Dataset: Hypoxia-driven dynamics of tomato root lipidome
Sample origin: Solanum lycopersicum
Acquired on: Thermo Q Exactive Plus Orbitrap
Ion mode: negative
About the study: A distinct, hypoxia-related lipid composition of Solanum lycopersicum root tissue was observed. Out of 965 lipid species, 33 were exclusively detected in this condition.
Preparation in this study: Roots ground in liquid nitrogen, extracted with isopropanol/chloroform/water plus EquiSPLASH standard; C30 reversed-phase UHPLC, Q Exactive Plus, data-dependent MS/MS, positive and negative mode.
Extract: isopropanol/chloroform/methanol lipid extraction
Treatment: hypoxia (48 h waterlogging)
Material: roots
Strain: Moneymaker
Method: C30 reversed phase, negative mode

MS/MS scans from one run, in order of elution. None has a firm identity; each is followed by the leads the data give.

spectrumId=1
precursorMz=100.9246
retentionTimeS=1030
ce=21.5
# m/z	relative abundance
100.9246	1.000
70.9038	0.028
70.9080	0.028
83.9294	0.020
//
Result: Likely inorganic or metal-containing ion. The spectrum may be mixed.

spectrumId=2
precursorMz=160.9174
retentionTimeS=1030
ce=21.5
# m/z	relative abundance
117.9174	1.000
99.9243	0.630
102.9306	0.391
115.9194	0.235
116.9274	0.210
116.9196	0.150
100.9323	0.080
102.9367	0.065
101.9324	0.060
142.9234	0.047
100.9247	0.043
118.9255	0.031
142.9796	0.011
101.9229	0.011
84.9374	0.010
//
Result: Likely inorganic or metal-containing ion. The spectrum may be mixed.

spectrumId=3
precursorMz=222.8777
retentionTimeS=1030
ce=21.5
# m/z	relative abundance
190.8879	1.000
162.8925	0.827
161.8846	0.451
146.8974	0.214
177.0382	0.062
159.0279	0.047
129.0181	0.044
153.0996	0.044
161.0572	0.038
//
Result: Likely inorganic or metal-containing ion.

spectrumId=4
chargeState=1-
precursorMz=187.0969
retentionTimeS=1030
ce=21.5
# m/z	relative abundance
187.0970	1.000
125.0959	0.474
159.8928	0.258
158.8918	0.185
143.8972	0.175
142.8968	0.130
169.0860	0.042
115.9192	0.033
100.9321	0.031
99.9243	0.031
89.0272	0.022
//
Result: Likely inorganic or metal-containing ion. This scan alone may not settle the call.

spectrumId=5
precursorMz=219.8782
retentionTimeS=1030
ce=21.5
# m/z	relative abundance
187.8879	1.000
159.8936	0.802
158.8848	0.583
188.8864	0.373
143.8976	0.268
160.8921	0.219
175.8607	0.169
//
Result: Likely inorganic or metal-containing ion.

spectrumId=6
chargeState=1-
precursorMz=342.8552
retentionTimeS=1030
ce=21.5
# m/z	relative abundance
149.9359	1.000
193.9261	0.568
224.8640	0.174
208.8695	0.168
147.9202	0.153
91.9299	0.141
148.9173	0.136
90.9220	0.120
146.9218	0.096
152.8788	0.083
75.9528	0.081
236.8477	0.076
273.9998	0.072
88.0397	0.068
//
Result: Likely inorganic or metal-containing ion.

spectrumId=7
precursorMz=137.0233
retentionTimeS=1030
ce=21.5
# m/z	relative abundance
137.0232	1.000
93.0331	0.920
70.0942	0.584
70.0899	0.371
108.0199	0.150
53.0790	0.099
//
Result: Likely inorganic or metal-containing ion. This scan alone may not settle the call. The spectrum may be mixed.

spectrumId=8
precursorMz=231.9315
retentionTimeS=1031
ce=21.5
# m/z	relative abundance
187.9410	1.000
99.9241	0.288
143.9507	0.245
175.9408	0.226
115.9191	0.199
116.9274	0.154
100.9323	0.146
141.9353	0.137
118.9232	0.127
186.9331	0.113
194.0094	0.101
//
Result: Likely inorganic or metal-containing ion.
